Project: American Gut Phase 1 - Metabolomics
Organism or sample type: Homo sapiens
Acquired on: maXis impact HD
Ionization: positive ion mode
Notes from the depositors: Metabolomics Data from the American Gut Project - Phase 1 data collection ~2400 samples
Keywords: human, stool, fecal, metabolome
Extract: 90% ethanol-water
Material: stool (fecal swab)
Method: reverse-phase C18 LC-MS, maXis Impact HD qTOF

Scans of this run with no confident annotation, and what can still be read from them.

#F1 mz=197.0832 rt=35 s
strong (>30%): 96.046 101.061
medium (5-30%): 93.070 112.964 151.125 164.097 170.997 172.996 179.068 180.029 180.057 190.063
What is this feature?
Precursor loses NH3 to 180.057. Low-mass fragments fit 93.070 C7H9+.

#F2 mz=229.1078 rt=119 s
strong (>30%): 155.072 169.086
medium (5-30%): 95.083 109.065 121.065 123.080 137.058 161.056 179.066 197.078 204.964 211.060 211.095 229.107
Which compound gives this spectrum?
Tentative composition C11H17O5+. The call may need more than this one scan.
Assigned peaks: 109.065 C7H9O+; 121.065 C8H9O+; 123.080 C8H11O+; 137.058 C8H9O2+; 169.086 C9H13O3+; 229.107 C11H17O5+ precursor

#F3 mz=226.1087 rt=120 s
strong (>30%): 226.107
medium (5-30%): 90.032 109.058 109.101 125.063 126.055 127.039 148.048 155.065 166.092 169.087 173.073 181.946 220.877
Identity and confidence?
Tentative composition C11H16NO4+. A better scan would help confirm this.

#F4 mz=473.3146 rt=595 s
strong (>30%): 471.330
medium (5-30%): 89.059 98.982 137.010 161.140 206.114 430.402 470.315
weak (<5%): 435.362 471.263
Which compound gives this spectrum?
Low-mass fragments fit 161.140 C6H17N4O+, 89.059 C4H9O2+.
